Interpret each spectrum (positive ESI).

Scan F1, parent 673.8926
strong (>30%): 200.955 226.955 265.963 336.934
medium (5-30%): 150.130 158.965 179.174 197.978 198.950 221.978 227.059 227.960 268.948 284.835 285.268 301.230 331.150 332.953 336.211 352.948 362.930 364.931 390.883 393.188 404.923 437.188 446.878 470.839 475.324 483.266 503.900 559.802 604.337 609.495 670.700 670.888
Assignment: Reads as inorganic or metal-containing ion. tR 737 s.

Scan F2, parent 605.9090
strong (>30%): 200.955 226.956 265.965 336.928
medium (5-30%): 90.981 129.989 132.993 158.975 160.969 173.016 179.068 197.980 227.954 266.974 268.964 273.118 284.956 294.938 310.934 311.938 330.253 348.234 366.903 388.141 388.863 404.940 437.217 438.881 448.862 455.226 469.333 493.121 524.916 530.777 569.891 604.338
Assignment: Reads as inorganic or metal-containing ion. tR 739 s.

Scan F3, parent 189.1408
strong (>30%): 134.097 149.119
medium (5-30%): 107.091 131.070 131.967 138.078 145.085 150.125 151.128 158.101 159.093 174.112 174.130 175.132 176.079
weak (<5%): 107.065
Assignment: The ion is C12H17N2+. This scan alone may not settle the call. tR 732 s.
Fragment ions: 159.093 C10H11N2+ (loss of C2H6) | 134.097 C9H12N+ (loss of C3H5N)

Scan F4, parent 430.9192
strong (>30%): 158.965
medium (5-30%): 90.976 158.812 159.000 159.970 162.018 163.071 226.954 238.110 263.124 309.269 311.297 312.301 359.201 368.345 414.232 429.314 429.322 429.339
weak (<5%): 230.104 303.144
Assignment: Reads as inorganic or metal-containing ion. tR 741 s.

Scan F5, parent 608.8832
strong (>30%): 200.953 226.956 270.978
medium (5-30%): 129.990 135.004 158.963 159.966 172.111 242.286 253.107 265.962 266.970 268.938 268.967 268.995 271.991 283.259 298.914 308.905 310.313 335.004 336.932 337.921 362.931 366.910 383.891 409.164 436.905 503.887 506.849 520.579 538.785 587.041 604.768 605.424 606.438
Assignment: Reads as inorganic or metal-containing ion. tR 733 s.

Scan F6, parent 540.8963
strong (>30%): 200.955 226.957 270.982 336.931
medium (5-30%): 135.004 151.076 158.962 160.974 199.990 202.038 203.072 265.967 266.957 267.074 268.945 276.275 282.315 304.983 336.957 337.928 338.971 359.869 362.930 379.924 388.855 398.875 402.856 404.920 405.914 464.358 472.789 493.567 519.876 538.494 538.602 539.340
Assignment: Reads as inorganic or metal-containing ion. tR 735 s.

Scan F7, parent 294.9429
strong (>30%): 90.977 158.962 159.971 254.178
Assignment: Reads as inorganic or metal-containing ion. tR 746 s.

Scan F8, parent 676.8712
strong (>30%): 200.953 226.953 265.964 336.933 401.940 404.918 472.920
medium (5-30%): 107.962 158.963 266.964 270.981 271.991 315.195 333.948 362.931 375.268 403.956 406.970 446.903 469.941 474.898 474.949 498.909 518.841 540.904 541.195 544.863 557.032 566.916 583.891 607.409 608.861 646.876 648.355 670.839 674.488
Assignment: Reads as inorganic or metal-containing ion. tR 749 s.

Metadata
Source: Homo sapiens
Mass spectrometer: maXis
Preparation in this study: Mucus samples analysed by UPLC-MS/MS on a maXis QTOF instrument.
Material: sinus mucus
Project: CF sinusitis samples
Tags: cystic fibrosis, sinusitis, sputum
